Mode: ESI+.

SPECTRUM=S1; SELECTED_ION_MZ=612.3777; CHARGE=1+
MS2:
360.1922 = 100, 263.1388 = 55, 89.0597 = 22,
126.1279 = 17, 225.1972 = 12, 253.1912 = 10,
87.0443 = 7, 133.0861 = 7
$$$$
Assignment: By mass alone: 133.0861 C6H13O3+, 126.1279 C8H16N+, 89.0597 C4H9O2+, 87.0443 C4H7O2+. RT = 4.1 min

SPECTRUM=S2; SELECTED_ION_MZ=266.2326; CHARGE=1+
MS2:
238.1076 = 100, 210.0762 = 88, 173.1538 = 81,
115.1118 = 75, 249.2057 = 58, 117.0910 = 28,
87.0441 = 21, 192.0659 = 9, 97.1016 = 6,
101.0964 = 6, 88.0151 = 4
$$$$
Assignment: The ion is C13H32NO4+. Class: Organooxygen compounds. RT = 4.0 min.
Fragment ions: 249.2057: C13H29O4+ | 173.1538: C10H21O2+ | 117.0910: C6H13O2+ | 115.1118: C7H15O+ | 101.0964: C6H13O+ | 97.1016: C7H13+ | 87.0441: C4H7O2+

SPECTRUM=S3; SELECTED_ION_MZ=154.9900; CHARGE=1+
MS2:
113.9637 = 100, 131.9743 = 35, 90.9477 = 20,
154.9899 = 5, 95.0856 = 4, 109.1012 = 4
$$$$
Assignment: Reads as iron adduct ion (FeC4H7N2O+). RT = 4.0 min

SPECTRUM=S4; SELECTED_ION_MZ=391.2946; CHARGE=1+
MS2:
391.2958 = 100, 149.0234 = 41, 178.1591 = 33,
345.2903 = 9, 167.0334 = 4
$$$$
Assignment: Tentative composition C23H39N2O3+. RT = 4.1 min.
Fragment ions: 391.2958: precursor | 345.2903: C22H37N2O+ | 178.1591: C12H20N+ | 149.0234: C8H5O3+

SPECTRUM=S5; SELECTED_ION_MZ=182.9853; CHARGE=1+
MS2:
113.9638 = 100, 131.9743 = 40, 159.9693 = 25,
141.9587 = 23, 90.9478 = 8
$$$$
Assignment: Likely inorganic or metal-containing ion. RT = 4.0 min

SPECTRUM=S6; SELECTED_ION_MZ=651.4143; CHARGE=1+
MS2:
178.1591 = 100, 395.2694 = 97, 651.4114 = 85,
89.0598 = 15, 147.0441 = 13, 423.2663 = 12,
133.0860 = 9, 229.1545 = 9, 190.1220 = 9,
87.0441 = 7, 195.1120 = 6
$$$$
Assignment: By mass alone: 133.0860 C6H13O3+, 89.0598 C4H9O2+, 87.0441 C4H7O2+. RT = 4.0 min

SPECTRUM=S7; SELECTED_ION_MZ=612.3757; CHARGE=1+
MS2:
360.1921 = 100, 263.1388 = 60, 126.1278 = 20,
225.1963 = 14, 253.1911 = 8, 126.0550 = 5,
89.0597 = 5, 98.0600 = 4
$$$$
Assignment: By mass alone: 126.1278 C8H16N+, 126.0550 C6H8NO2+. RT = 4.0 min

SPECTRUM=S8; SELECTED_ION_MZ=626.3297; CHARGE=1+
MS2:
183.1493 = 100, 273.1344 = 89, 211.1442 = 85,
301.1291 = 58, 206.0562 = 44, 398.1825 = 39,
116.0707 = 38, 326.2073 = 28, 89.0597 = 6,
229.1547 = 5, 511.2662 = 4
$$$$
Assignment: C31H44N7O7+; most likely C31H43N7O7 as [M+H]+. No structure assigned. RT = 4.0 min.
Fragment ions: 511.2662: C26H35N6O5+ | 398.1825: C20H24N5O4+ | 326.2073: C16H28N3O4+ | 229.1547: C11H21N2O3+ | 211.1442: C11H19N2O2+ | 206.0562: C9H8N3O3+ | 183.1493: C10H19N2O+ | 116.0707: C5H10NO2+

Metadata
Species: Amycolatopsis
Acquired on: Q-Exactive
Preparation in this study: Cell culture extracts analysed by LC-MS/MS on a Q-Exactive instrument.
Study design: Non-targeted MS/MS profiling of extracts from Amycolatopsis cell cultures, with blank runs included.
Material: cell culture extract
Method: Q-Exactive LC-MS/MS
Project: Amycolatopsis Extracts
